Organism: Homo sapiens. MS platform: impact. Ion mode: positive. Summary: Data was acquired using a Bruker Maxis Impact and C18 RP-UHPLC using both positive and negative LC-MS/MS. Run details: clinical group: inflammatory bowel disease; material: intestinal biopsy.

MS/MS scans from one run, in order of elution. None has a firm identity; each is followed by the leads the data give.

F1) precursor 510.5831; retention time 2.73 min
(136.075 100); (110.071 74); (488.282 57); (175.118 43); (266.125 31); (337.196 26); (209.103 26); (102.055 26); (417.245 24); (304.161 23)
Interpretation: Low-mass fragments fit 110.071 C5H8N3+, 102.055 C4H8NO2+. No confident formula. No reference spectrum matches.

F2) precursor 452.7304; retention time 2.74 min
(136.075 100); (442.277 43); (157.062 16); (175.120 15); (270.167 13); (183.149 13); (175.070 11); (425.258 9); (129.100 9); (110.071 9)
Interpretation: Low-mass fragments fit 136.075 C8H10NO+, 110.071 C5H8N3+. No confident formula. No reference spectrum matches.

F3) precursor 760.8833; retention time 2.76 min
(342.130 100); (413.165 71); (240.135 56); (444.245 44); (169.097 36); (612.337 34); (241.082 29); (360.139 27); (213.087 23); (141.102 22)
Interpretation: Low-mass fragments fit 169.097 C8H13N2O2+, 141.102 C7H13N2O+. No confident formula. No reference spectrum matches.

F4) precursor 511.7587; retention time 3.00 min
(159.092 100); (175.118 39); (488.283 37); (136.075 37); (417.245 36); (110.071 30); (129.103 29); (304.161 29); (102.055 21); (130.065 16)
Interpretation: Low-mass fragments fit 159.092 C10H11N2+, 136.075 C8H10NO+, 130.065 C9H8N+, 129.103 C6H13N2O+, 110.071 C5H8N3+, 102.055 C4H8NO2+. No confident formula. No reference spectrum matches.

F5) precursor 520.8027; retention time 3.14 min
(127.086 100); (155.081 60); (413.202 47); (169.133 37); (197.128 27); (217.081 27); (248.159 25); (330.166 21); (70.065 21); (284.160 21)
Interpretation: Low-mass fragments fit 155.081 C7H11N2O2+, 127.086 C6H11N2O+, 70.065 C4H8N+. No confident formula. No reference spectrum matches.

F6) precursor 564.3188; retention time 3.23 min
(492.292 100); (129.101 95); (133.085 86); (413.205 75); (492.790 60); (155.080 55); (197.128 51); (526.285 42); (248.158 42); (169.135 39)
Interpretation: Tentative composition C27H50NO9S+. The call may need more than this one scan.

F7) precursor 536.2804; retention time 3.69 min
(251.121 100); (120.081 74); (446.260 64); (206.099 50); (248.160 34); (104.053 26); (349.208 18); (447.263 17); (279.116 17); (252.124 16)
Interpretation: Low-mass fragments fit 120.081 C8H10N+. No confident formula. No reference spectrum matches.

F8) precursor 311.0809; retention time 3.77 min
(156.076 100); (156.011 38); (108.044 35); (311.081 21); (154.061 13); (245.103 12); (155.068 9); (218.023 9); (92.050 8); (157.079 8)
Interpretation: [M+H]+ of C12H14N4O4S, probably Sulfadimethoxine, COc1cc(NS(=O)(=O)c2ccc(N)cc2)nc(OC)n1. Likely class: Benzene and substituted derivatives. Confidence 0.79.
Chance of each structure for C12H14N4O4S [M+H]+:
Sulfadimethoxine, COc1cc(NS(=O)(=O)c2ccc(N)cc2)nc(OC)n1 0.79
sulphamoprine, COc1cc(OC)nc(NS(=O)(=O)c2ccc(N)cc2)n1 0.09
Sulfadoxine, COc1ncnc(NS(=O)(=O)c2ccc(N)cc2)c1OC 0.05
other 0.07
Assigned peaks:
311.081 = C12H15N4O4S+ precursor
245.103 = C12H13N4O2+ (H2O2S lost)
218.023 = C6H8N3O4S+ (*S(=O)(=O)Nc1cc(OC)nc(OC)n1)
156.076 = C6H10N3O2+ (*Nc1cc(OC)nc(OC)n1)
156.011 = C6H6NO2S+ (*S(=O)(=O)c1ccc(N)cc1)
154.061 = C6H8N3O2+ (*Nc1cc(OC)nc(OC)n1)
108.044 = C6H6NO+
92.050 = C6H6N+ (*c1ccc(N)cc1)

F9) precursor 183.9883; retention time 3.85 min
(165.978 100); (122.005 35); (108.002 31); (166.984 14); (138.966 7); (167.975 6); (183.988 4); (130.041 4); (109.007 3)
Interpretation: Tentatively 2-hydroxysulfanyl-1,3-benzothiazole, OSc1nc2ccccc2s1 (C7H5NOS2, [M+H]+). Confidence 0.60.
Chance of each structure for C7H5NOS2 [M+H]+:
2-hydroxysulfanyl-1,3-benzothiazole, OSc1nc2ccccc2s1 0.60
other 0.40
Assigned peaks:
183.988 = C7H6NOS2+ precursor
165.978 = C7H4NS2+ (H2O lost)
122.005 = C6H4NS+ (CH2OS lost)
108.002 = C6H4S+•

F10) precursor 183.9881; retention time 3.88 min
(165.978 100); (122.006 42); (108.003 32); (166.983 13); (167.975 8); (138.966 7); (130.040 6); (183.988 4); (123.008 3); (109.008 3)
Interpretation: Tentatively 2-hydroxysulfanyl-1,3-benzothiazole, OSc1nc2ccccc2s1 (C7H5NOS2, [M+H]+). Confidence 0.60.
Chance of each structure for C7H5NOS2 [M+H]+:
2-hydroxysulfanyl-1,3-benzothiazole, OSc1nc2ccccc2s1 0.60
other 0.40
Assigned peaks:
183.988 = C7H6NOS2+ precursor
165.978 = C7H4NS2+ (H2O lost)
122.006 = C6H4NS+ (CH2OS lost)
108.003 = C6H4S+•

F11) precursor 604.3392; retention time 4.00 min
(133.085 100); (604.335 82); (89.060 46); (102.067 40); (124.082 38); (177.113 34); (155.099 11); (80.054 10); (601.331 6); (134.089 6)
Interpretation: Low-mass fragments fit 89.060 C4H9O2+. No confident formula. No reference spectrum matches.

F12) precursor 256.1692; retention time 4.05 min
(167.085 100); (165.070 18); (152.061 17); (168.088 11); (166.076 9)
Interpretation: Ranked ion formulas (unconfirmed): C17H22NO+ 0.63. The first would be C17H21NO as [M+H]+. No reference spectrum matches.

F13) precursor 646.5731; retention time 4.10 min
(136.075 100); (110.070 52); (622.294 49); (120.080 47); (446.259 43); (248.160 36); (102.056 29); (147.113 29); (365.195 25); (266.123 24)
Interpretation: Low-mass fragments fit 147.113 C6H15N2O2+, 120.080 C8H10N+. No confident formula. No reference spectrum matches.

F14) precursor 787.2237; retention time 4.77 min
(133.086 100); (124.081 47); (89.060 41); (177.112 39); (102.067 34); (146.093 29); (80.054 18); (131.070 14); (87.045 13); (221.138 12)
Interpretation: Low-mass fragments fit 131.070 C6H11O3+, 89.060 C4H9O2+, 87.045 C4H7O2+. No confident formula. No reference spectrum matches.

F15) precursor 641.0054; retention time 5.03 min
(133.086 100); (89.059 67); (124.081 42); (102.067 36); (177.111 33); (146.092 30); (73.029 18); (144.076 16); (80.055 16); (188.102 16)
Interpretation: Low-mass fragments fit 89.059 C4H9O2+, 73.029 C3H5O2+. No confident formula. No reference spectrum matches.

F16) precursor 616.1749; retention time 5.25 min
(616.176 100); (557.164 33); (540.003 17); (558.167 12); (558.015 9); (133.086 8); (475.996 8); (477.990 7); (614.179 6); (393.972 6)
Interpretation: No confident formula. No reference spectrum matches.

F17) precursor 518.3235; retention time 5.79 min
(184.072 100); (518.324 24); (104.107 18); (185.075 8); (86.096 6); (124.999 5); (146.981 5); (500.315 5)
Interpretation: Likely formula C26H48NO7P ([M+H]+, ion C26H49NO7P+). Likely class: Glycerophospholipids. A better scan would help confirm this. Confidence 0.79.
Assigned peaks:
518.324 = C26H49NO7P+ precursor
500.315 = C26H47NO6P+ (H2O lost)
184.072 = C9H12O4+•
124.999 = C2H6O4P+
104.107 = C5H14NO+
86.096 = C5H12N+

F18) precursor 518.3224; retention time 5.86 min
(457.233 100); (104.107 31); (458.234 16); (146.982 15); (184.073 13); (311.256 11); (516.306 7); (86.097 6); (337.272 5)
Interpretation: Likely formula C26H48NO7P ([M+H]+, ion C26H49NO7P+). Some main peaks are unassigned, so the spectrum may be mixed.

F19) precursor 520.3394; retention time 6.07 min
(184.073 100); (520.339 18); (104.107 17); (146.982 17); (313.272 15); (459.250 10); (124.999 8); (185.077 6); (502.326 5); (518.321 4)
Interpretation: Tentatively the lipid LPC 18:2 (C26H50NO7P, [M+H]+). Confidence 0.54.
Assigned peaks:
520.339 = C26H51NO7P+ precursor
313.272 = C19H37O3+
184.073 = C5H15NO4P+
124.999 = C2H6O4P+
104.107 = C5H14NO+

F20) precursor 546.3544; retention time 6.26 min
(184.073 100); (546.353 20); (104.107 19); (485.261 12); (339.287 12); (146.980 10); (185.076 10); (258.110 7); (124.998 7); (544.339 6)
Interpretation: Likely the lipid LPC 20:3 (C28H52NO7P, [M+H]+). Confidence 0.71.
Assigned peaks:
546.353 = C28H53NO7P+ precursor
258.110 = C8H21NO6P+
184.073 = C5H15NO4P+
104.107 = C5H14NO+

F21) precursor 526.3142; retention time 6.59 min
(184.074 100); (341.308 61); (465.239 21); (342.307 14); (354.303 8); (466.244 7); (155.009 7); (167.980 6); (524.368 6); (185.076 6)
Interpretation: Tentatively the lipid LPS 18:0 (C24H48NO9P, [M+H]+). A better scan would help confirm this. Confidence 0.54.
Assigned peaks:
184.074 = C5H15NO4P+

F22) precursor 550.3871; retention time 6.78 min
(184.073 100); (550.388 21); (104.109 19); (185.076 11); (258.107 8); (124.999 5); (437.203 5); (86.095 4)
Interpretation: Tentatively the lipid LPC 20:1 (C28H56NO7P, [M+H]+). A better scan would help confirm this. Confidence 0.51.
Assigned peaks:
550.388 = C28H57NO7P+ precursor
184.073 = C5H15NO4P+
124.999 = C2H6O4P+

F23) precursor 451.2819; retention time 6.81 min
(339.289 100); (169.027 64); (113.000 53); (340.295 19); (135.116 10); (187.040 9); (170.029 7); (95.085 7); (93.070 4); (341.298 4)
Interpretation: Tentatively CCCCCCCCC=CCCCCCCCC(=O)OCC(O)COP(=O)(O)OC or a related isomer (C22H43O7P, [M+H]+). Likely class: Glycerophospholipids. Confidence 0.66.
Chance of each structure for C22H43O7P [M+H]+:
CCCCCCCCC=CCCCCCCCC(=O)OCC(O)COP(=O)(O)OC 0.66
CCCCCCCCC=CCCCCCCCC(=O)OC(CO)COP(=O)(O)OC 0.07
other 0.27
Assigned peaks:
339.289 = C21H39O3+
169.027 = C4H10O5P+
135.116 = C10H15+
113.000 = CH6O4P+
95.085 = C7H11+
93.070 = C7H9+

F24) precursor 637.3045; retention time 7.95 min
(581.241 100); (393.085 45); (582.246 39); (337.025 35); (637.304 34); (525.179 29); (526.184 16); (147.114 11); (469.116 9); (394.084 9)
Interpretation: Tentative composition C33H51O8P2+. Confidence 0.58.
Chance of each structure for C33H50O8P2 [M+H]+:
CC(C)(C)c1ccc(OP2(=O)OCC3(CO2)COP(=O)(Oc2ccc(C(C)(C)C)cc2C(C)(C)C)OC3)c(C(C)(C)C)c1 0.47
other 0.53
Assigned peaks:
637.304 = C33H51O8P2+ precursor
581.241 = C29H43O8P2+ (C4H8 lost)
525.179 = C25H35O8P2+
469.116 = C21H27O8P2+
393.085 = C15H23O8P2+
337.025 = C18H10O5P+

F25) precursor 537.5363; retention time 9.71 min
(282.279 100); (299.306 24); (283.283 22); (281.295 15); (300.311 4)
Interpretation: Tentatively N-[2-(hexadecanoylamino)ethyl]hexadecanamide, CCCCCCCCCCCCCCCC(=O)NCCNC(=O)CCCCCCCCCCCCCCC or a related isomer (C34H68N2O2, [M+H]+). Likely class: Fatty Acyls. Confidence 0.68.
Chance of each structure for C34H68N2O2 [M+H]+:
N-[2-(hexadecanoylamino)ethyl]hexadecanamide, CCCCCCCCCCCCCCCC(=O)NCCNC(=O)CCCCCCCCCCCCCCC 0.68
other 0.32
Assigned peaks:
299.306 = C18H39N2O+
282.279 = C18H36NO+
281.295 = C18H37N2+

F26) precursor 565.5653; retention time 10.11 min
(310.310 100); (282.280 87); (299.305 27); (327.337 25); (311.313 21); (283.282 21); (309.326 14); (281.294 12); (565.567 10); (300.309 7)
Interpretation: [M+H]+ of C36H72N2O2; probably N-[2-(hexadecanoylamino)ethyl]octadecanamide, CCCCCCCCCCCCCCCCCC(=O)NCCNC(=O)CCCCCCCCCCCCCCC or a near isomer. Likely class: Fatty Acyls. Confidence 0.73.
Chance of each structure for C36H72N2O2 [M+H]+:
N-[2-(hexadecanoylamino)ethyl]octadecanamide, CCCCCCCCCCCCCCCCCC(=O)NCCNC(=O)CCCCCCCCCCCCCCC 0.73
other 0.27
Assigned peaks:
565.567 = C36H73N2O2+ precursor
327.337 = C20H43N2O+
310.310 = C20H40NO+
309.326 = C20H41N2+
299.305 = C18H39N2O+
282.280 = C18H36NO+
281.294 = C18H37N2+

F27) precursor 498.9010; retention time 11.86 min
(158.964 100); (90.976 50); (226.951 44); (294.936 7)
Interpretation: Likely salt cluster ion: C7H3O10F6Na6+. Confidence 0.96.

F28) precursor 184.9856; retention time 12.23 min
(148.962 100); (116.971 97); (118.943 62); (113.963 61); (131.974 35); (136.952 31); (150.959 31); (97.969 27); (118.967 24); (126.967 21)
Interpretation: Reads as inorganic or metal-containing ion. Confidence 0.80.
